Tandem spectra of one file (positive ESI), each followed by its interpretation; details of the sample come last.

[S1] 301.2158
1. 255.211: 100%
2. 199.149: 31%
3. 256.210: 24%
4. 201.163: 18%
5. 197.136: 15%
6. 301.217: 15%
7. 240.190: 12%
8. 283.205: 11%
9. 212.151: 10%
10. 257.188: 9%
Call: Precursor loses H2O to 283.205, CH2O2 to 255.211. Fragment formulas: 255.211 C19H27+, 199.149 C15H19+. Composition C20H29O2+; not identified further. Likely class: Prenol lipids. Retention time: 350 s.
Chance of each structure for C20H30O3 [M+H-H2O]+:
(Ent-7alpha)-7-Hydroxy-8(14),15-pimaradien-19-oic acid, C=CC1(C)C=C2C(O)CC3C(C)(C(=O)O)CCCC3(C)C2CC1 0.20
none of these 0.80

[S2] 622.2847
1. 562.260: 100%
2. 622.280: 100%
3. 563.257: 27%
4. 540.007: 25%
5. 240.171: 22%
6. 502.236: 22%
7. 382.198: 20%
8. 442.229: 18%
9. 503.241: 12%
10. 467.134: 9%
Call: Best ion formula, uncertain: C29H45NNaO12+. A better scan would help confirm this. Retention time: 351 s.

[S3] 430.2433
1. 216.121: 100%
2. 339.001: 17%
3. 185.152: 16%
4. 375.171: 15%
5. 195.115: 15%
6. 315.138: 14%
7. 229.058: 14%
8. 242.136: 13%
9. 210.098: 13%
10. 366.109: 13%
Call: Best ion formula, uncertain: C21H36NO8+. A better scan would help confirm this. Retention time: 198 s.

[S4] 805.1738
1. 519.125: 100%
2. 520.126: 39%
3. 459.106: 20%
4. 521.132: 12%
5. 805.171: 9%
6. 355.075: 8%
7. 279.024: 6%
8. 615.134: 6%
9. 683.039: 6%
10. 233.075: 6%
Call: Best ion formula, uncertain: C41H34NaO16+. Retention time: 311 s.

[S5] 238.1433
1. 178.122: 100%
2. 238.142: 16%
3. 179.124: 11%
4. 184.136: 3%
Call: Precursor loses C2H4O2 to 178.122. Ion C13H20NO3+, likely [M+H]+ of C13H19NO3; structure open. Retention time: 293 s.

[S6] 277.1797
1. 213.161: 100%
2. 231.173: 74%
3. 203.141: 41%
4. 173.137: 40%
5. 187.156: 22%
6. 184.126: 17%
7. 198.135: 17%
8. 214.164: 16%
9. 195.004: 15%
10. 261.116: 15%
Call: Best ion formula, uncertain: C17H25O3+. Much of the strong signal is not assigned to this ion. Retention time: 288 s.

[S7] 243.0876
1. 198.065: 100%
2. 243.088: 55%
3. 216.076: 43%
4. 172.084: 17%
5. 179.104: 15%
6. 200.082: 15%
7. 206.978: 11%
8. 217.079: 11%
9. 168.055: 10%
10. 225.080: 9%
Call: Precursor loses HCN to 216.076, HNCO to 200.082, C2H5NO2 to 168.055. Composition C12H11N4O2+; not identified further. A better scan would help confirm this. Retention time: 207 s.

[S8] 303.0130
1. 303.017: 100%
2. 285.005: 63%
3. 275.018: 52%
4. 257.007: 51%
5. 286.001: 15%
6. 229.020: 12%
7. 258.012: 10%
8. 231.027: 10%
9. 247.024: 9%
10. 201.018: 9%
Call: Precursor loses CO to 275.018, CH2O2 to 257.007. Retention time: 191 s.

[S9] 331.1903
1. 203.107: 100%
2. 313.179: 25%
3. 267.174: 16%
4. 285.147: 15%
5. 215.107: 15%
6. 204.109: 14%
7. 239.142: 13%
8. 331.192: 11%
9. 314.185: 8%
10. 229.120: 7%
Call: Precursor loses CH2O2 + H2O to 267.174. Fragments: 313.179 C20H25O3+, 267.174 C19H23O+, 215.107 C14H15O2+, 203.107 C13H15O2+. [M+H]+ of C20H26O4; probably 15-Hydroxy-7-oxodehydroabietic acid, CC(C)(O)c1ccc2c(c1)C(=O)CC1C(C)(C(=O)O)CCCC21C or a near isomer. Likely class: Prenol lipids. Retention time: 292 s.
Chance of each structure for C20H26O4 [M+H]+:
15-Hydroxy-7-oxodehydroabietic acid, CC(C)(O)c1ccc2c(c1)C(=O)CC1C(C)(C(=O)O)CCCC21C 0.28
none of these 0.72

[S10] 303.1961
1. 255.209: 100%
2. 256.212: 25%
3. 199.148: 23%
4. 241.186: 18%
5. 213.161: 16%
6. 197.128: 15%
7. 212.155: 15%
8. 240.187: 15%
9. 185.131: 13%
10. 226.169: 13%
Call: Composition C19H27O3+; not identified further. A better scan would help confirm this. Retention time: 348 s.

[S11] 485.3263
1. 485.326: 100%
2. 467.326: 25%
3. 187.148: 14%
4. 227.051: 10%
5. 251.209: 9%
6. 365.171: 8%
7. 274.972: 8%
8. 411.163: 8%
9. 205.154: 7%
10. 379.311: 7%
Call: Composition C30H45O5+; not identified further. A better scan would help confirm this. Retention time: 353 s.

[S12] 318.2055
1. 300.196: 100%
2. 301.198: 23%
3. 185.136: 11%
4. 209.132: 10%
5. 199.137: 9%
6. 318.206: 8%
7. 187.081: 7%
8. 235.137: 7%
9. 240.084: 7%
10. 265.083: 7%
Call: Precursor loses H2O to 300.196. Composition C19H28NO3+; not identified further. A better scan would help confirm this. Retention time: 212 s.

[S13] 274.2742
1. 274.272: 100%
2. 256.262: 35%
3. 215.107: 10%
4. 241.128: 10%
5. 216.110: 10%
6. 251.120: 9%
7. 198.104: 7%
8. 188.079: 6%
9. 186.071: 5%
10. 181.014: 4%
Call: Best ion formula, uncertain: C16H36NO2+. Retention time: 317 s.

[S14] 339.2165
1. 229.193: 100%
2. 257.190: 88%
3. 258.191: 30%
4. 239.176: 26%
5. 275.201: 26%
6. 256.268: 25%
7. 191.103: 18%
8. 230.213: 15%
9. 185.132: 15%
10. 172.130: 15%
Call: Precursor loses CH2O2 + H2O to 275.201. Main product ions: 275.201 C18H27O2+, 257.190 C18H25O+. Best ion formula, uncertain: C19H31O5+. Retention time: 295 s.

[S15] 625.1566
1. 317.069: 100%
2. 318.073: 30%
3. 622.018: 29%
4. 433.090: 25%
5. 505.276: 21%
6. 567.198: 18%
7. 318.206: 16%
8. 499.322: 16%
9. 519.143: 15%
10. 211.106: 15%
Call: Composition C31H29O14+; not identified further. A better scan would help confirm this. Much of the strong signal is not assigned to this ion. Retention time: 274 s.

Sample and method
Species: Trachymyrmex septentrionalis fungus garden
MS platform: maXis
Study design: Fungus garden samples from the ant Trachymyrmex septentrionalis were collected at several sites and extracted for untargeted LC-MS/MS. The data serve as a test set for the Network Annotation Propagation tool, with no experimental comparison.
Extract: dichloromethane/methanol
Method: C18 reversed phase, ESI, maXis Q-TOF
Material: fungus garden
Title: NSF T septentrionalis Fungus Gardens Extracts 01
